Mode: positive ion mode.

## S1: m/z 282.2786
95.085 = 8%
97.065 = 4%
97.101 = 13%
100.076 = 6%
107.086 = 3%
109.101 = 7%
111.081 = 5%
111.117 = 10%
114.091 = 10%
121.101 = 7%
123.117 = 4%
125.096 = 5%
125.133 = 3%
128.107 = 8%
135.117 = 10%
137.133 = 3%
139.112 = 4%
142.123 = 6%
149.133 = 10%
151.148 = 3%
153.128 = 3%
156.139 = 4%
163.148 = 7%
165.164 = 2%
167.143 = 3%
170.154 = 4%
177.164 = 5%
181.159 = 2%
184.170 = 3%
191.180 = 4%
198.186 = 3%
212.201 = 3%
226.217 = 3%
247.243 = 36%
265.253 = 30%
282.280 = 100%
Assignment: A weak lead: FA 18:1 amide, C18H35NO, [M+H]+. Estimated probability 0.61. tR 24.5 min.
Assigned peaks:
m/z 95.085 C7H11+
m/z 97.065 C6H9O+
m/z 97.101 C7H13+
m/z 100.076 C5H10NO+
m/z 107.086 C8H11+
m/z 109.101 C8H13+
m/z 111.081 C7H11O+
m/z 111.117 C8H15+
m/z 114.091 C6H12NO+
m/z 121.101 C9H13+
m/z 123.117 C9H15+
m/z 125.096 C8H13O+
m/z 125.133 C9H17+
m/z 128.107 C7H14NO+
m/z 135.117 C10H15+
m/z 137.133 C10H17+
m/z 139.112 C9H15O+
m/z 142.123 C8H16NO+
m/z 149.133 C11H17+
m/z 151.148 C11H19+
m/z 153.128 C10H17O+
m/z 156.139 C9H18NO+
m/z 165.164 C12H21+
m/z 167.143 C11H19O+
m/z 170.154 C10H20NO+
m/z 181.159 C12H21O+
m/z 184.170 C11H22NO+ loss of C7H14
m/z 198.186 C12H24NO+ loss of C6H12
m/z 212.201 C13H26NO+ loss of C5H10
m/z 226.217 C14H28NO+ loss of C4H8
m/z 247.243 C18H31+ loss of H2O + NH3
m/z 265.253 C18H33O+ loss of NH3
m/z 282.280 C18H36NO+ (precursor)

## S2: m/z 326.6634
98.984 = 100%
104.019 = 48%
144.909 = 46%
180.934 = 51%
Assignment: Reads as inorganic or metal-containing ion. Estimated probability 0.65. tR 25.0 min.

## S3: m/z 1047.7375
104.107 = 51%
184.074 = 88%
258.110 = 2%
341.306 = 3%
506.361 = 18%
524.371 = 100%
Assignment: The ion is C52H109N2O14P2+. Class: Glycerophospholipids. Estimated probability 0.99. tR 23.6 min.
Assigned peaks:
m/z 104.107 C5H14NO+
m/z 184.074 C5H15NO4P+
m/z 506.361 C26H53NO6P+

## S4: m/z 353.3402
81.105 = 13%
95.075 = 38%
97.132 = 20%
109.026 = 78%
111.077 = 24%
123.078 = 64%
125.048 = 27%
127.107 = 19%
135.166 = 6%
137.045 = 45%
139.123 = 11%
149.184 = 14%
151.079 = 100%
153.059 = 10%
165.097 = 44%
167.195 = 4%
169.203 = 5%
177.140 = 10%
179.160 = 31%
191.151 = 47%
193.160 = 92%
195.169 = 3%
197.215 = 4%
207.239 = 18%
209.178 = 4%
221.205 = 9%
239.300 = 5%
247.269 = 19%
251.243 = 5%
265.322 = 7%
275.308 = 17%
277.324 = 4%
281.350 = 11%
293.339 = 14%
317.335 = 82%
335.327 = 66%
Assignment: The ion is C23H45O2+. This scan alone may not settle the call. Some main peaks are unassigned, so the spectrum may be mixed. tR 23.9 min.

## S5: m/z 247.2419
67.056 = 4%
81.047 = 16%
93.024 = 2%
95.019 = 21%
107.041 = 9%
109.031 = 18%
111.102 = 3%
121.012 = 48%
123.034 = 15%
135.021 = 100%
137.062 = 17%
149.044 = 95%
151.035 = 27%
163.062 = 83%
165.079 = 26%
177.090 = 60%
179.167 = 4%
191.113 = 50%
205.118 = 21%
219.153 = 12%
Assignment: The ion is C18H31+. This scan alone may not settle the call. Some main peaks are unassigned, so the spectrum may be mixed. tR 25.4 min.

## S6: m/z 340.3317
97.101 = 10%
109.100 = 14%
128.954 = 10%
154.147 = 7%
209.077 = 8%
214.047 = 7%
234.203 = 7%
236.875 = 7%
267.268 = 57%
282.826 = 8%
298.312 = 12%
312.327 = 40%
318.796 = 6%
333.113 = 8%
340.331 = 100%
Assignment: Formula candidates: C20H42N3O+, score 0.45. Low-mass fragments fit 97.101 C7H13+. tR 24.4 min.

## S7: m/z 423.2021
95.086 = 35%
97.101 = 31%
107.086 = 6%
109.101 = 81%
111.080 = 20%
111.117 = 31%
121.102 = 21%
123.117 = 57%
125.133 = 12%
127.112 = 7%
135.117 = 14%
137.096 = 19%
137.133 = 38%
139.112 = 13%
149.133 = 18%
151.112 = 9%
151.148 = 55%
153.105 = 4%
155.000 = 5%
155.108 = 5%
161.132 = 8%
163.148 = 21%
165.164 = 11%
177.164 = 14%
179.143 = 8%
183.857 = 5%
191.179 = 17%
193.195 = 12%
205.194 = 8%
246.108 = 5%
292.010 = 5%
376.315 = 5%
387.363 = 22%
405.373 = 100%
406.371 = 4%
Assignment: Low-mass fragments fit 165.164 C12H21+, 163.148 C12H19+, 161.132 C12H17+, 151.148 C11H19+, 151.112 C10H15O+, 149.133 C11H17+, 139.112 C9H15O+, 137.133 C10H17+, 137.096 C9H13O+, 135.117 C10H15+, 127.112 C8H15O+, 125.133 C9H17+, 123.117 C9H15+, 121.102 C9H13+, 111.117 C8H15+, 111.080 C7H11O+, 109.101 C8H13+, 107.086 C8H11+, 97.101 C7H13+, 95.086 C7H11+. tR 25.0 min.

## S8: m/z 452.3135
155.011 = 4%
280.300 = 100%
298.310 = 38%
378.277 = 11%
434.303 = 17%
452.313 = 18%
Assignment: A weak lead: LPE O-17:1, C22H46NO6P, [M+H]+. Estimated probability 0.64. tR 24.2 min.
Assigned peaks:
m/z 280.300 C19H38N+
m/z 298.310 C19H40NO+
m/z 378.277 C19H41NO4P+ loss of C3H6O2
m/z 434.303 C22H45NO5P+ loss of H2O
m/z 452.313 C22H47NO6P+ (precursor)

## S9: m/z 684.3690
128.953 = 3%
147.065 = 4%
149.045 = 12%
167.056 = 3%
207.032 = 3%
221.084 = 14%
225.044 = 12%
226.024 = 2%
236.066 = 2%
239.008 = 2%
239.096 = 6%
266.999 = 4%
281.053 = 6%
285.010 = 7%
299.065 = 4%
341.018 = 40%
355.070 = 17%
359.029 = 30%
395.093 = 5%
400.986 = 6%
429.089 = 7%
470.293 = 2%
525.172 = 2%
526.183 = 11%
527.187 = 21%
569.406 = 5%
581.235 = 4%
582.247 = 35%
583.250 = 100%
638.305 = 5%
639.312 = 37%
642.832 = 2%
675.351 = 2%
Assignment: Reads as siloxane background ion. Estimated probability 0.95. tR 23.3 min.

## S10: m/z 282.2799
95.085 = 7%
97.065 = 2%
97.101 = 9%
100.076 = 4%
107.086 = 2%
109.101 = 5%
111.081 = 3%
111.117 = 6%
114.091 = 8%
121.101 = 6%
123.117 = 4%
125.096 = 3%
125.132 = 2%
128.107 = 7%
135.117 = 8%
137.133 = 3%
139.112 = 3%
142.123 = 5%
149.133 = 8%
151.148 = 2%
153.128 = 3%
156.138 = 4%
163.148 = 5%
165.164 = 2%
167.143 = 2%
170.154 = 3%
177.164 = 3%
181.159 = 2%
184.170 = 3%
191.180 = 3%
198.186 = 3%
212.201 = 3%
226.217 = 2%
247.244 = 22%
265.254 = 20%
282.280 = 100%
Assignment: The ion is C18H36NO+. Class: Fatty Acyls. Estimated probability 0.94. tR 23.4 min.
Assigned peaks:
m/z 95.085 C7H11+
m/z 97.065 C6H9O+
m/z 97.101 C7H13+
m/z 100.076 C5H10NO+
m/z 107.086 C8H11+
m/z 109.101 C8H13+
m/z 111.081 C7H11O+
m/z 111.117 C8H15+
m/z 114.091 C6H12NO+
m/z 121.101 C9H13+
m/z 123.117 C9H15+
m/z 125.096 C8H13O+
m/z 125.132 C9H17+
m/z 128.107 C7H14NO+
m/z 135.117 C10H15+
m/z 137.133 C10H17+
m/z 139.112 C9H15O+
m/z 142.123 C8H16NO+
m/z 149.133 C11H17+
m/z 151.148 C11H19+
m/z 153.128 C10H17O+
m/z 156.138 C9H18NO+
m/z 165.164 C12H21+
m/z 167.143 C11H19O+
m/z 170.154 C10H20NO+
m/z 181.159 C12H21O+
m/z 184.170 C11H22NO+ loss of C7H14
m/z 198.186 C12H24NO+ loss of C6H12
m/z 212.201 C13H26NO+ loss of C5H10
m/z 226.217 C14H28NO+ loss of C4H8
m/z 282.280 C18H36NO+ (precursor)

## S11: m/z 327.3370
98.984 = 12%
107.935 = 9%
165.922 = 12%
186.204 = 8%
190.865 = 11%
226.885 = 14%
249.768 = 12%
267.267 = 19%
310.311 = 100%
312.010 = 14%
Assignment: Tentative composition C20H43N2O+. This scan alone may not settle the call. Estimated probability 0.82. tR 25.5 min.
Assigned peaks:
m/z 310.311 C20H40NO+ loss of NH3

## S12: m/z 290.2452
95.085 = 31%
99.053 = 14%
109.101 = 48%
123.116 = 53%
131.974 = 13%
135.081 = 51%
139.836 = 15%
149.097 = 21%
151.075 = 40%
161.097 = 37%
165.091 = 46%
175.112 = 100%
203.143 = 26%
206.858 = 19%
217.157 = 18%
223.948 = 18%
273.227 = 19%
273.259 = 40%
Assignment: Tentative composition C17H33NNaO+. This ion alone may not settle the call. Some main peaks are unassigned, so the spectrum may be mixed. tR 24.1 min.

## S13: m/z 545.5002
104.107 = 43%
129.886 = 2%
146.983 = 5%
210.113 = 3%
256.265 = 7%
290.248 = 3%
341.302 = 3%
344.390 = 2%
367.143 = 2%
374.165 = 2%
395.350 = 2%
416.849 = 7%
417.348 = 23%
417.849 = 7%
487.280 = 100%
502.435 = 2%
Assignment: Tentative composition C33H66N2NaO2+. This ion alone may not settle the call. Some main peaks are unassigned, so the spectrum may be mixed. tR 23.7 min.

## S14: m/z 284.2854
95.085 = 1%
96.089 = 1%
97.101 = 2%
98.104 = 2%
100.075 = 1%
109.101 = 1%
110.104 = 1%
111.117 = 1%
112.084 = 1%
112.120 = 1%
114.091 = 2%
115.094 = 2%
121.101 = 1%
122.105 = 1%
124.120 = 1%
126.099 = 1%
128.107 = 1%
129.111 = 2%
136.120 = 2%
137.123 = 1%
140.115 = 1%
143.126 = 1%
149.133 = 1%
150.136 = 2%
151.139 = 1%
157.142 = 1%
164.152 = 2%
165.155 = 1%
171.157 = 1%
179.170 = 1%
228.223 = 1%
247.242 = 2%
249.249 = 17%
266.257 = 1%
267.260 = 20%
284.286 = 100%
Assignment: Losses from the precursor: NH3 to 267.260, H2O + NH3 to 249.249. tR 24.3 min.

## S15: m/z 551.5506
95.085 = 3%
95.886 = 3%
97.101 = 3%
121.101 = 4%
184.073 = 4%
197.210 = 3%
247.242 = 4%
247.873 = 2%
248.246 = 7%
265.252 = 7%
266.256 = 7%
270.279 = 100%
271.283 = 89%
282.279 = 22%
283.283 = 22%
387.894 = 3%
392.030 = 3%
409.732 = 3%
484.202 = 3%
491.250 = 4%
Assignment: Tentative composition C35H71N2O2+. Estimated probability 0.54. tR 25.0 min.
Candidates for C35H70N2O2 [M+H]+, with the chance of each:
0.50 N-[(heptadecanoylamino)methyl]heptadecanamide, CCCCCCCCCCCCCCCCC(=O)NCNC(=O)CCCCCCCCCCCCCCCC
0.50 something else
Assigned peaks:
m/z 247.242 C18H31+
m/z 265.252 C18H33O+
m/z 270.279 C17H36NO+
m/z 282.279 C18H36NO+

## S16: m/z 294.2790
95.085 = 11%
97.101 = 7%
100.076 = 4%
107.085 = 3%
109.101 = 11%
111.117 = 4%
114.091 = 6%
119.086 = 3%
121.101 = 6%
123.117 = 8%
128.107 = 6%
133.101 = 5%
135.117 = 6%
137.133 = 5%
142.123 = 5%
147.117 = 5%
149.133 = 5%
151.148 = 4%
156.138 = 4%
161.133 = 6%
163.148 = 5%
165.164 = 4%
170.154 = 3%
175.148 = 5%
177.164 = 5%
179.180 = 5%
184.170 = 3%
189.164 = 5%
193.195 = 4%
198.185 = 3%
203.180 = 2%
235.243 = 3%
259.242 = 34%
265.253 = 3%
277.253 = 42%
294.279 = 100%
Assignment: Likely the lipid FA 19:2 amide (C19H35NO, [M+H]+). Estimated probability 0.76. tR 23.8 min.
Assigned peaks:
m/z 95.085 C7H11+
m/z 97.101 C7H13+
m/z 100.076 C5H10NO+
m/z 107.085 C8H11+
m/z 109.101 C8H13+
m/z 111.117 C8H15+
m/z 114.091 C6H12NO+
m/z 119.086 C9H11+
m/z 121.101 C9H13+
m/z 123.117 C9H15+
m/z 128.107 C7H14NO+
m/z 133.101 C10H13+
m/z 135.117 C10H15+
m/z 137.133 C10H17+
m/z 142.123 C8H16NO+
m/z 147.117 C11H15+
m/z 149.133 C11H17+
m/z 151.148 C11H19+
m/z 156.138 C9H18NO+
m/z 161.133 C12H17+
m/z 163.148 C12H19+
m/z 165.164 C12H21+
m/z 170.154 C10H20NO+
m/z 177.164 C13H21+
m/z 179.180 C13H23+
m/z 184.170 C11H22NO+
m/z 193.195 C14H25+
m/z 198.185 C12H24NO+ loss of C7H12
m/z 235.243 C17H31+ loss of C2H5NO
m/z 259.242 C19H31+ loss of H2O + NH3
m/z 265.253 C18H33O+ loss of CH3N
m/z 277.253 C19H33O+ loss of NH3
m/z 294.279 C19H36NO+ (precursor)

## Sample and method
Species: Homo sapiens
Mass spectrometer: LTQ Orbitrap Velos
Material: Calu-3 2B4 cells
Treatment: MERS-CoV delta4b mutant infection
Time: 3 hours
Method: lipidomics, positive mode
Data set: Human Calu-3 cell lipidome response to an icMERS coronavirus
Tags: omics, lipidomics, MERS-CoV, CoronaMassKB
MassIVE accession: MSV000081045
